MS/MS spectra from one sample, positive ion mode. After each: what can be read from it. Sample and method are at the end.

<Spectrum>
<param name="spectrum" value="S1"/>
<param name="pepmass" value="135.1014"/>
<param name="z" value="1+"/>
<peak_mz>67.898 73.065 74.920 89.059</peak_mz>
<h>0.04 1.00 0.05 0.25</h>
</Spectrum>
Likely 2-(2-Ethoxyethoxy)ethanol, CCOCCOCCO (C6H14O3, [M+H]+). (p = 0.80). Retention 14.0 min.
Assigned peaks: 89.059 C4H9O2+ (loss of C2H6O); 73.065 C4H9O+ (loss of C2H6O2)
Ranked candidates for C6H14O3 [M+H]+: 2-(2-Ethoxyethoxy)ethanol, CCOCCOCCO 0.80; something else 0.20

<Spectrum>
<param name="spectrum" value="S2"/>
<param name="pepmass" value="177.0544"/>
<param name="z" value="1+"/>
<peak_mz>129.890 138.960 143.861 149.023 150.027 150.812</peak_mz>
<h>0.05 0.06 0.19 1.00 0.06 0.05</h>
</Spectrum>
Ion C10H9O3+, likely [M+H]+ of C10H8O3; structure open. (p = 0.73). Retention 14.0 min.
Assigned peaks: 149.023 C8H5O3+ (loss of C2H4)
Ranked candidates: Monoethyl phthalate, CCOC(=O)c1ccccc1C(=O)O as [M+H-H2O]+ 0.14; 1aH-naphtho[1,2-b]oxirene-3,7b-diol, OC1=CC2OC2(O)c2ccccc21 as [M+H]+ 0.05; something else 0.81

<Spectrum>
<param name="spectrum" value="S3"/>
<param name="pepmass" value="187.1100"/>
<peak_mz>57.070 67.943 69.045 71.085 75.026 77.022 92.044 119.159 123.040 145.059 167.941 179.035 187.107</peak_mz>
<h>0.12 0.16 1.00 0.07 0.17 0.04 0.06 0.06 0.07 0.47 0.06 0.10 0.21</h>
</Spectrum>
By mass alone: 71.085 C5H11+, 57.070 C4H9+. Retention 14.0 min.

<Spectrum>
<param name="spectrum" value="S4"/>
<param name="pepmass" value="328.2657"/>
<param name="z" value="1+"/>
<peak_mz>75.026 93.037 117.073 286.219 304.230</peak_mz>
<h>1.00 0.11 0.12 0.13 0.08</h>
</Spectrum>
Precursor loses C3H6 to 286.219. Candidate ion formulas, none certain: C19H38NOS+ (72% of fragment height). Retention 14.0 min.

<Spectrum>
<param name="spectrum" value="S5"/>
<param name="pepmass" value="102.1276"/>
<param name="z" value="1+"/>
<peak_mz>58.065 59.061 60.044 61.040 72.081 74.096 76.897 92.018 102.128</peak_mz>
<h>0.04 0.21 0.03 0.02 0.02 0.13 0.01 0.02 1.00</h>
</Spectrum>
Composition C6H16N+; not identified further. Retention 14.1 min.

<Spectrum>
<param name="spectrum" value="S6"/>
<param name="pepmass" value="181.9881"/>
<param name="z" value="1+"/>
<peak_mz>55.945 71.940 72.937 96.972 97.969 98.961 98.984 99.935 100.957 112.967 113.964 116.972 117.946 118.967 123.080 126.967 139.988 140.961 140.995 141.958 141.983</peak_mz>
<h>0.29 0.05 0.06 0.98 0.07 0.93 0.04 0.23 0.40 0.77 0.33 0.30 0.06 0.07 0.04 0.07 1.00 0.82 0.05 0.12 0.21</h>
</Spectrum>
Reads as inorganic or metal-containing ion. (p = 0.80). Retention 14.2 min.

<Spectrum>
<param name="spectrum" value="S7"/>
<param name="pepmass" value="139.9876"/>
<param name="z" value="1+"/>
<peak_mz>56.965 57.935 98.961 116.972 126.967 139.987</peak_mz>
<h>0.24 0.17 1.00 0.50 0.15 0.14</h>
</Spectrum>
Reads as inorganic or metal-containing ion. (p = 0.80). Retention 14.3 min.

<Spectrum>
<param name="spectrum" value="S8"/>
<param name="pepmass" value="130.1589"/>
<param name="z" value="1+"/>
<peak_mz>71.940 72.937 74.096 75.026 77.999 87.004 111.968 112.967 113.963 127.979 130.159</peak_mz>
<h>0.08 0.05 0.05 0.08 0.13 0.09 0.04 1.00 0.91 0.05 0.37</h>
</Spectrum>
Composition C8H20N+; not identified further. This scan alone may not settle the call. Some main peaks are unassigned, so the spectrum may be mixed. Retention 14.3 min.

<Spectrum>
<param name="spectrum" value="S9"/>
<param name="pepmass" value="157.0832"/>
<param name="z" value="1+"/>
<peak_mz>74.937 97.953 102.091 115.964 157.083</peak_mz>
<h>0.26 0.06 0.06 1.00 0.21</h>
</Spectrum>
Composition C6H14NaO3+; not identified further. This ion alone may not settle the call. Some main peaks are unassigned, so the spectrum may be mixed. Retention 14.3 min.

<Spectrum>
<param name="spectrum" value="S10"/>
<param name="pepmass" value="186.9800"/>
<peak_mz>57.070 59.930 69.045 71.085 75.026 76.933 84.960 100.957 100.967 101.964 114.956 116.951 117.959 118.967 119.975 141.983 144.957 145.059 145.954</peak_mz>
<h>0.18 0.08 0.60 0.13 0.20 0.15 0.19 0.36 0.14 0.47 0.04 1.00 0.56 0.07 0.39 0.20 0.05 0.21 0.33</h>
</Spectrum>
Reads as inorganic or metal-containing ion. (p = 0.80). Retention 14.3 min.

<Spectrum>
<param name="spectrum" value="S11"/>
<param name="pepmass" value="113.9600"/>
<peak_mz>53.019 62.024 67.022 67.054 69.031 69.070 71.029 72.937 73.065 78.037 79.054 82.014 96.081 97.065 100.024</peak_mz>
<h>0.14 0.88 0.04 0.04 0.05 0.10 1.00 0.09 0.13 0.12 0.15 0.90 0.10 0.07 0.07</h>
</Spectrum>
No confident match or formula. Retention 14.3 min.

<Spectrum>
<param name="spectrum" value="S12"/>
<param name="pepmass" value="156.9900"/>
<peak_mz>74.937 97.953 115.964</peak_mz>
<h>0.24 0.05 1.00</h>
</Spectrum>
Reads as inorganic or metal-containing ion. (p = 0.80). Retention 14.3 min.

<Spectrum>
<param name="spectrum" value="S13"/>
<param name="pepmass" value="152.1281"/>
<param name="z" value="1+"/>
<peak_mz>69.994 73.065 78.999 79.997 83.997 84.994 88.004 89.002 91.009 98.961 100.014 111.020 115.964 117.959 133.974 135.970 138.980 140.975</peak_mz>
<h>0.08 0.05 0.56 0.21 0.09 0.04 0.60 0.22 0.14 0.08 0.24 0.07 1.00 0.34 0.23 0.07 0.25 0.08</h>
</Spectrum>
Composition C6H18NO3+; not identified further. Some main peaks are unassigned, so the spectrum may be mixed. Retention 14.3 min.

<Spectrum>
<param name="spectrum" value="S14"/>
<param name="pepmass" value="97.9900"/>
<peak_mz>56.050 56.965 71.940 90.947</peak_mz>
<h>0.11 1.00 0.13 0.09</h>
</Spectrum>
Reads as inorganic or metal-containing ion. (p = 0.80). Retention 14.3 min.

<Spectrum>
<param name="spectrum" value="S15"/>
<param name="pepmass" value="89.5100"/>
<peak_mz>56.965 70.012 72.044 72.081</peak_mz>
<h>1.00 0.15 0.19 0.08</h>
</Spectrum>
Unassigned. Retention 14.3 min.

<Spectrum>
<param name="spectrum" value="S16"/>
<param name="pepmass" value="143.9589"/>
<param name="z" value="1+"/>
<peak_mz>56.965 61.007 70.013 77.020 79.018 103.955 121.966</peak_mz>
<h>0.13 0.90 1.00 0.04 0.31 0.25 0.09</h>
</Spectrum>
Reads as inorganic or metal-containing ion. This scan alone may not settle the call. (p = 0.78). Retention 14.3 min.

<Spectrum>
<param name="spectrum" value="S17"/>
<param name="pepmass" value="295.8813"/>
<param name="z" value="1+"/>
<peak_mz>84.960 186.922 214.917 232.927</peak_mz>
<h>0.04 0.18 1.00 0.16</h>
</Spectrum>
Reads as inorganic or metal-containing ion. (p = 0.80). Retention 14.3 min.

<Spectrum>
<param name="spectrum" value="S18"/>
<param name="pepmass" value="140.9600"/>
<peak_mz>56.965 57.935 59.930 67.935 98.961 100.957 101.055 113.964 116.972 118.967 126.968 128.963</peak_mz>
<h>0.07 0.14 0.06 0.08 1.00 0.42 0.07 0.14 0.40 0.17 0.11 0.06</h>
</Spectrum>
Reads as inorganic or metal-containing ion. (p = 0.80). Retention 14.4 min.

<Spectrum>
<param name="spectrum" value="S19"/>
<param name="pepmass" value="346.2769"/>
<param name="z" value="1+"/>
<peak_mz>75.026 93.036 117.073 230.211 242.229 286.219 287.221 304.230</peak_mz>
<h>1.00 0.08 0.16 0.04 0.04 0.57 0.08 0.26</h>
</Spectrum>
Precursor loses C3H6 to 304.230. Candidate ion formulas, none certain: C19H40NO2S+ (80% of fragment height). Top candidate: [M+H]+ of C19H39NO2S. Assuming C19H40NO2S+: peaks explained: 304.230 C16H34NO2S+, 286.219 C16H32NOS+, 230.211 C13H28NO2+, 117.073 C6H13S+, 93.036 C3H9OS+, 75.026 C3H7S+. Retention 14.4 min.

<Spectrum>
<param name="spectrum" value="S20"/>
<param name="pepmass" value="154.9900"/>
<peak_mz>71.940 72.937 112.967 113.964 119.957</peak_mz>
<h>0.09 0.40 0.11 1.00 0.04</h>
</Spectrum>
Reads as inorganic or metal-containing ion. (p = 0.80). Retention 14.4 min.

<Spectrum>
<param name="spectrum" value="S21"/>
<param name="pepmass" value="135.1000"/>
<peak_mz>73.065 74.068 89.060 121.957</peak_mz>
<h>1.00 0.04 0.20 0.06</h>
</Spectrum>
Ion C6H15O3+, likely [M+H]+ of C6H14O3; structure open. Class: Organooxygen compounds. (p = 0.84). Retention 14.4 min.
Assigned peaks: 89.060 C4H9O2+ (loss of C2H6O); 73.065 C4H9O+ (loss of C2H6O2)
Ranked candidates for C6H14O3 [M+H]+: 2-(2-Ethoxyethoxy)ethanol, CCOCCOCCO 0.22; something else 0.78

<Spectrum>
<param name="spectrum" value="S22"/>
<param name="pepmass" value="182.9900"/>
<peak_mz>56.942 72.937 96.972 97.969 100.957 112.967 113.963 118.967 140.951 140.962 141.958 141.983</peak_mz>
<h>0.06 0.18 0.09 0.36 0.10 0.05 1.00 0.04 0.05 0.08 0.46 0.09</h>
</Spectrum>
Reads as inorganic or metal-containing ion. (p = 0.80). Retention 14.4 min.

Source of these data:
The study covers: Bacteria, Fungi
Acquired on: Q Exactive Plus
Material: wood shavings extract
Extract: 50% methanol soak
Method: reverse phase LC-MS/MS, Q Exactive Plus
Title: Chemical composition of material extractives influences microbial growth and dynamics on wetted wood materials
Keywords: metabolomics, built environment, wood
